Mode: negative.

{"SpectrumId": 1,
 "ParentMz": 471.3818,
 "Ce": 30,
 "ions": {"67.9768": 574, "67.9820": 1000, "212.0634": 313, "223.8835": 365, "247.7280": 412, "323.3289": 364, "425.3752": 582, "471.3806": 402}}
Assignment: Ion formula probably C26H51N2O5-. Another ion of the same compound would help confirm this. Much of the strong signal is not assigned to this ion. Retention 13.3 min.

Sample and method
Acquired on: Thermo Scientific Q Exactive Plus
Repository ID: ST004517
